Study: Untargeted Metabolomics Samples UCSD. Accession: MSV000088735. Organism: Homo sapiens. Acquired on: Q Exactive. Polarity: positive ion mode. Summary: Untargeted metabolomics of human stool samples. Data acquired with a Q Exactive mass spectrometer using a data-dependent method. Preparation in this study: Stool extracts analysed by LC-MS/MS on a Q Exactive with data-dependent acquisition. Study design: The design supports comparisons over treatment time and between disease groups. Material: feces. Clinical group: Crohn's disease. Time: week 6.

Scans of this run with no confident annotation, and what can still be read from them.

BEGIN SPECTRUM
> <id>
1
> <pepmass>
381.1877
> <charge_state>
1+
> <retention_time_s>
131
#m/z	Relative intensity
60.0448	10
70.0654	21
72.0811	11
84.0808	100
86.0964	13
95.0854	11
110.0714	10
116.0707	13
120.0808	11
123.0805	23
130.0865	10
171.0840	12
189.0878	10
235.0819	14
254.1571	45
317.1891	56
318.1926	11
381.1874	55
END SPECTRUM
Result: Formula candidates: C16H33N2O4S2+ (92% of fragment height). The first would be C16H32N2O4S2 as [M+H]+. Assuming C16H33N2O4S2+: fragment formulas: 317.1891 C15H29N2O3S+, 254.1571 C14H24NOS+, 235.0819 C10H19O2S2+, 189.0878 C7H13N2O4+, 171.0840 C9H15OS+, 130.0865 C6H12NO2+, 123.0805 C8H11O+, 120.0808 C8H10N+, 116.0707 C5H10NO2+, 95.0854 C7H11+, 86.0964 C5H12N+, 84.0808 C5H10N+, 72.0811 C4H10N+, 70.0654 C4H8N+, 60.0448 C2H6NO+.

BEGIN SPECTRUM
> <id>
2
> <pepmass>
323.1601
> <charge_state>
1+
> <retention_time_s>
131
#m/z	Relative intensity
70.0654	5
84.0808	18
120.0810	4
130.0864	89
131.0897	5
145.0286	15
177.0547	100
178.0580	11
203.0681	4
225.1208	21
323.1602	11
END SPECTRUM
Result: Likely formula C16H22N2O5 ([M+H]+, ion C16H23N2O5+). Confidence 0.80.
Peaks: 323.1602 precursor; 177.0547 C10H9O3+; 145.0286 C9H5O2+; 130.0864 C6H12NO2+; 120.0810 C8H10N+; 84.0808 C5H10N+; 70.0654 C4H8N+

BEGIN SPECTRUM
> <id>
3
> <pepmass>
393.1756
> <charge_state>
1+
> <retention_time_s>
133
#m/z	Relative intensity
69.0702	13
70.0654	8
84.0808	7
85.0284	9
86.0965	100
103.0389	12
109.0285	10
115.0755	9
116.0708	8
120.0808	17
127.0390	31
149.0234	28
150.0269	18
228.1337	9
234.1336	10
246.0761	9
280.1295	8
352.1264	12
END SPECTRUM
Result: Precursor loses C12H20O10 to 69.0702. Small ions: 127.0390 C6H7O3+, 120.0808 C8H10N+, 116.0708 C5H10NO2+, 115.0755 C6H11O2+, 109.0285 C6H5O2+, 103.0389 C4H7O3+, 86.0965 C5H12N+, 85.0284 C4H5O2+, 84.0808 C5H10N+, 70.0654 C4H8N+, 69.0702 C5H9+. Often a marker: 120.0808 (phenylalanine immonium), 86.0965 (leucine or isoleucine immonium); isomers are possible.

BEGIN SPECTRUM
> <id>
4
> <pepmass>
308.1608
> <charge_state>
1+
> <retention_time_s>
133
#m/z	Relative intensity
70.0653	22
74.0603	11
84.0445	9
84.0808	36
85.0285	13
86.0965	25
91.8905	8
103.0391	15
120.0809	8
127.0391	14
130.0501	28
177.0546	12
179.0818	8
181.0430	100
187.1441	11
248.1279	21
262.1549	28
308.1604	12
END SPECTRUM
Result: Precursor loses CH2O2 to 262.1549. Small ions: 130.0501 C5H8NO3+, 127.0391 C6H7O3+, 120.0809 C8H10N+, 103.0391 C4H7O3+, 86.0965 C5H12N+, 85.0285 C4H5O2+, 84.0808 C5H10N+, 84.0445 C4H6NO+, 74.0603 C3H8NO+, 70.0653 C4H8N+. Often a marker: 86.0965 (leucine or isoleucine immonium), 84.0808 (lysine or pipecolate immonium), 70.0653 (proline immonium); isomers are possible.

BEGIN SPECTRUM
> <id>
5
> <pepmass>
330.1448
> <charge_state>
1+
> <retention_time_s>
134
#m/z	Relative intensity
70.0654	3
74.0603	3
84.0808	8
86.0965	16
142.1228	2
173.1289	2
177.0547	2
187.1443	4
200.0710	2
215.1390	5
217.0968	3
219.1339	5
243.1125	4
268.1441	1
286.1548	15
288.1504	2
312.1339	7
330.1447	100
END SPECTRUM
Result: [M+H]+ of C17H19N3O4; a weak lead is O=C(O)c1cn(C2CC2)c2cc(N3CCNCC3)c(O)cc2c1=O or something close to it. Confidence 0.50.
Possible structures for C17H19N3O4 [M+H]+ (probability): 0.14 O=C(O)c1cn(C2CC2)c2cc(N3CCNCC3)c(O)cc2c1=O; 0.03 CC1COc2c(N3CCNCC3)ccc3c(=O)c(C(=O)O)cn1c23 (in silico); 0.83 other
Peaks: 330.1447 precursor; 312.1339 C17H18N3O3+; 286.1548 C16H20N3O2+; 268.1441 C16H18N3O+; 243.1125 C14H15N2O2+; 217.0968 C12H13N2O2+; 200.0710 C12H10NO2+; 177.0547 C10H9O3+; 86.0965 C5H12N+; 84.0808 C5H10N+; 74.0603 C3H8NO+; 70.0654 C4H8N+

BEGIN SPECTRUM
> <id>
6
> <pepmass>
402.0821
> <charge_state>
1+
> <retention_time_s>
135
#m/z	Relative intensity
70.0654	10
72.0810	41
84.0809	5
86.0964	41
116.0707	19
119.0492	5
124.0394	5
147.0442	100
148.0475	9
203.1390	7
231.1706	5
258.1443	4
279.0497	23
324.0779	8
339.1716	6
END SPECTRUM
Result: Composition C19H16NO9+; not identified further. Likely class: Carboxylic acids and derivatives. This scan alone may not settle the call. Confidence 0.96.
Peaks: 279.0497 C13H11O7+; 147.0442 C9H7O2+; 124.0394 C6H6NO2+; 119.0492 C8H7O+; 70.0654 C4H8N+

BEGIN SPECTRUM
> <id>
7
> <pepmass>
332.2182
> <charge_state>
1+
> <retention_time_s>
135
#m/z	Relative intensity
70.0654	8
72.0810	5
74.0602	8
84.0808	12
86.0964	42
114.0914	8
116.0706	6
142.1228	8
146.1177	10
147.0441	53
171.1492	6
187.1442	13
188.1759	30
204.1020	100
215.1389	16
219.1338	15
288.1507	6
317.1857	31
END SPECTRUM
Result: Likely formula C15H29N3O5 ([M+H]+, ion C15H30N3O5+). This scan alone may not settle the call. Confidence 0.93.
Possible structures for C15H29N3O5 [M+H]+ (probability): 0.08 Leu-Thr-Val, CC(C)CC(N)C(=O)NC(C(=O)NC(C(=O)O)C(C)C)C(C)O; 0.07 Ile-Thr-Val, CCC(C)C(N)C(=O)NC(C(=O)NC(C(=O)O)C(C)C)C(C)O; 0.85 other
Peaks: 219.1338 C9H19N2O4+; 215.1389 C10H19N2O3+; 204.1020 C12H14NO2+; 188.1759 C9H22N3O+; 187.1442 C9H19N2O2+; 171.1492 C9H19N2O+; 147.0441 C9H7O2+; 146.1177 C7H16NO2+; 142.1228 C8H16NO+; 116.0706 C5H10NO2+; 114.0914 C6H12NO+; 86.0964 C5H12N+; 84.0808 C5H10N+; 74.0602 C3H8NO+; 72.0810 C4H10N+; 70.0654 C4H8N+

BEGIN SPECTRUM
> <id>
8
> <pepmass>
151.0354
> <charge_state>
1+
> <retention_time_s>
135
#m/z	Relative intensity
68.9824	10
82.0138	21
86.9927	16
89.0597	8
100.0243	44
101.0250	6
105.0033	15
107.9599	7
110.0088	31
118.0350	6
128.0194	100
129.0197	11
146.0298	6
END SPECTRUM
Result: Reads as magnesium adduct ion (MgC5H7N2O2+). Confidence 0.79.

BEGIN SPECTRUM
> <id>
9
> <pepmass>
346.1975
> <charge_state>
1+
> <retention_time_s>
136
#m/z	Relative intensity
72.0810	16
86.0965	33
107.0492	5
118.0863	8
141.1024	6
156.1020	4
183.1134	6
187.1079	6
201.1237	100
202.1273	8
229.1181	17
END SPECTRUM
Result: [M+H]+ of C15H27N3O6; a weak lead is Asp-Leu-Val, CC(C)CC(NC(=O)C(N)CC(=O)O)C(=O)NC(C(=O)O)C(C)C or something close to it. Confidence 0.52.
Possible structures for C15H27N3O6 [M+H]+ (probability): 0.08 Asp-Leu-Val, CC(C)CC(NC(=O)C(N)CC(=O)O)C(=O)NC(C(=O)O)C(C)C; 0.07 Asp-Ile-Val, CCC(C)C(NC(=O)C(N)CC(=O)O)C(=O)NC(C(=O)O)C(C)C; 0.85 other
Peaks: 229.1181 C10H17N2O4+; 201.1237 C9H17N2O3+; 187.1079 C8H15N2O3+; 183.1134 C9H15N2O2+; 156.1020 C8H14NO2+; 141.1024 C7H13N2O+; 118.0863 C5H12NO2+; 107.0492 C7H7O+; 86.0965 C5H12N+; 72.0810 C4H10N+

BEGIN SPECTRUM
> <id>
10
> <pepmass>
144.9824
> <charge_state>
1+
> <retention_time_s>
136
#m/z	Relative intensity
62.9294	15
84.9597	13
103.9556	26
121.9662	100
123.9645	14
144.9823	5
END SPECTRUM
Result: Likely inorganic or metal-containing ion. Confidence 0.80.

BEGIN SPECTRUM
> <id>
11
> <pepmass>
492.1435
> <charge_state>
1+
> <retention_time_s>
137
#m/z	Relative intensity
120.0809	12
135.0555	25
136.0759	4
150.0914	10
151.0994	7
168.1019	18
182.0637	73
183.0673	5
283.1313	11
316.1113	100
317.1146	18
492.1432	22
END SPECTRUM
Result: Ion formula probably C22H26N3O8S+. Confidence 0.70.
Possible structures for C22H25N3O8S [M+H]+ (probability): 0.17 COc1c(C)cnc(CSc2nc3ccc(OC4OC(C(=O)O)C(O)C(O)C4O)cc3[nH]2)c1C (in silico); 0.83 other
Peaks: 492.1432 precursor; 316.1113 C16H18N3O2S+; 283.1313 C16H17N3O2+•; 182.0637 C9H12NOS+; 168.1019 C9H14NO2+; 150.0914 C9H12NO+; 136.0759 C8H10NO+; 135.0555 C7H7N2O+; 120.0809 C8H10N+

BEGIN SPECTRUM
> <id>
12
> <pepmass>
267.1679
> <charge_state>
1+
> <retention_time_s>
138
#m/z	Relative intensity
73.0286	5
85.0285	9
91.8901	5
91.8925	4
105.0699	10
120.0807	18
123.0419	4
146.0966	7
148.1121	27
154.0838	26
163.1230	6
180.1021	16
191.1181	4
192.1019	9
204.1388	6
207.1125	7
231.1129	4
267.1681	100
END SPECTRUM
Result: Likely formula C12H24N2O3 ([M+Na]+, ion C12H24N2NaO3+). Likely class: Carboxylic acids and derivatives. Confidence 0.71.
Possible structures for C12H24N2O3 [M+Na]+ (probability): 0.14 Leucylleucine, CC(C)CC(N)C(=O)NC(CC(C)C)C(=O)O; 0.10 H-Ile-Leu-OH, CCC(C)C(N)C(=O)NC(CC(C)C)C(=O)O; 0.06 Isoleucylisoleucine, CCC(C)C(N)C(=O)NC(C(=O)O)C(C)CC; 0.03 H-Leu-Ile-OH, CCC(C)C(NC(=O)C(N)CC(C)C)C(=O)O; 0.67 other
Peaks: 267.1681 precursor; 180.1021 C10H14NO2+; 163.1230 C10H15N2+; 154.0838 C6H13NNaO2+; 148.1121 C10H14N+; 146.0966 C10H12N+; 123.0419 C5H8NaO2+; 120.0807 C8H10N+; 105.0699 C8H9+; 85.0285 C4H5O2+; 73.0286 C3H5O2+

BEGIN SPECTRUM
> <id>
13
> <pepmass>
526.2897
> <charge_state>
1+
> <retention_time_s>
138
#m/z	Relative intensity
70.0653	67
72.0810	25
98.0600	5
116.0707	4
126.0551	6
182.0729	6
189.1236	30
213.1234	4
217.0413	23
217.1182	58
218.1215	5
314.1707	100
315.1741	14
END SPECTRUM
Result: Small ions: 126.0551 C6H8NO2+, 72.0810 C4H10N+, 70.0653 C4H8N+. Often a marker: 70.0653 (proline immonium); isomers are possible.

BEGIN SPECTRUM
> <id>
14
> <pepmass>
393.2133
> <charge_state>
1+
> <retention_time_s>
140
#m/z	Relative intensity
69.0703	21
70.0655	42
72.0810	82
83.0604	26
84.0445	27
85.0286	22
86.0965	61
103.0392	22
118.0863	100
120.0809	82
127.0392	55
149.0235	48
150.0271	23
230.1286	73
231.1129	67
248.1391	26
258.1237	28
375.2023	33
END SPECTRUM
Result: [M+H]+ of C19H28N4O5; a weak lead is Gln-Phe-Val, CC(C)C(NC(=O)C(Cc1ccccc1)NC(=O)C(N)CCC(N)=O)C(=O)O or something close to it. Likely class: Polypeptides. Confidence 0.69.
Possible structures for C19H28N4O5 [M+H]+ (probability): 0.69 Gln-Phe-Val, CC(C)C(NC(=O)C(Cc1ccccc1)NC(=O)C(N)CCC(N)=O)C(=O)O; 0.31 other
Peaks: 375.2023 C19H27N4O4+; 258.1237 C14H16N3O2+; 248.1391 C13H18N3O2+; 231.1129 C13H15N2O2+; 230.1286 C13H16N3O+; 149.0235 C8H5O3+; 127.0392 C6H7O3+; 120.0809 C8H10N+; 118.0863 C5H12NO2+; 103.0392 C4H7O3+; 86.0965 C5H12N+; 85.0286 C4H5O2+; 84.0445 C4H6NO+; 83.0604 C4H7N2+; 72.0810 C4H10N+; 70.0655 C4H8N+; 69.0703 C5H9+

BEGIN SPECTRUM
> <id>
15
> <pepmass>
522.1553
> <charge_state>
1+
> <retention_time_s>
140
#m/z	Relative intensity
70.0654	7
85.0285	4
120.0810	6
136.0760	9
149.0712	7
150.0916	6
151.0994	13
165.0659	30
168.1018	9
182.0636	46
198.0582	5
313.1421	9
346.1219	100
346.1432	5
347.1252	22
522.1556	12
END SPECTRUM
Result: Likely formula C23H27N3O9S ([M+H]+, ion C23H28N3O9S+). Likely class: Organooxygen compounds. Confidence 0.75.
Peaks: 522.1556 precursor; 346.1219 C17H20N3O3S+; 198.0582 C9H12NO2S+; 182.0636 C9H12NOS+; 168.1018 C9H14NO2+; 165.0659 C8H9N2O2+; 151.0994 C9H13NO+•; 150.0916 C9H12NO+; 149.0712 C8H9N2O+; 136.0760 C8H10NO+; 120.0810 C8H10N+; 85.0285 C4H5O2+; 70.0654 C4H8N+
